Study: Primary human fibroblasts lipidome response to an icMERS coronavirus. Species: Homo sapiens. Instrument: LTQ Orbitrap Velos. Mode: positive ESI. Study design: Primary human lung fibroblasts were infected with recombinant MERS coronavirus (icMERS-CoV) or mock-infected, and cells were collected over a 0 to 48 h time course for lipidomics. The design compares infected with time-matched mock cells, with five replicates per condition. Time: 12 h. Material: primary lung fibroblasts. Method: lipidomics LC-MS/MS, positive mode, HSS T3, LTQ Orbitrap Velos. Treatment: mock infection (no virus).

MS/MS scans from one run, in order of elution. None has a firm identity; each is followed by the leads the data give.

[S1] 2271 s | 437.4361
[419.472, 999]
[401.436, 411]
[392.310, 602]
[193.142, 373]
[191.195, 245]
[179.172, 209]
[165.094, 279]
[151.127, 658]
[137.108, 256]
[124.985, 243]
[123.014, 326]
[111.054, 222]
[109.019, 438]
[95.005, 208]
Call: Ion formula C29H57O2+; adduct and structure open. A better scan would help confirm this. Some main peaks are unassigned, so the spectrum may be mixed.

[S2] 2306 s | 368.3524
[327.080, 233]
[324.327, 999] (C21H42NO+ loss of C2H4O)
[313.311, 754] (C20H41O2+ loss of C3H5N)
[295.300, 172] (C20H39O+ loss of C3H7NO)
[281.051, 160]
[277.287, 135]
[149.133, 107] (C11H17+)
[149.045, 264]
[137.133, 207] (C10H17+)
[123.117, 342] (C9H15+)
[111.117, 328] (C8H15+)
[109.101, 709] (C8H13+)
[97.101, 436] (C7H13+)
[95.085, 845] (C7H11+)
Call: Best ion formula, uncertain: C23H46NO2+.

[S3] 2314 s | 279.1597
[200.962, 65]
[190.906, 52]
[149.024, 999] (C8H5O3+)
[123.029, 58]
[111.996, 62]
Call: Likely formula C16H22O4 ([M+H]+, ion C16H23O4+). Class: Benzene and substituted derivatives.
Ranked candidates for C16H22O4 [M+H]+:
- Octyl hydrogen phthalate, CCCCCCCCOC(=O)c1ccccc1C(=O)O, p=0.28
- Diisobutyl phthalate, CC(C)COC(=O)c1ccccc1C(=O)OCC(C)C, p=0.07
- Dibutyl phthalate, CCCCOC(=O)c1ccccc1C(=O)OCCCC, p=0.07
- 2-Methyl butyl propyl phthalate, CCCOC(=O)c1ccccc1C(=O)OCC(C)CC, p=0.03
- other, p=0.55
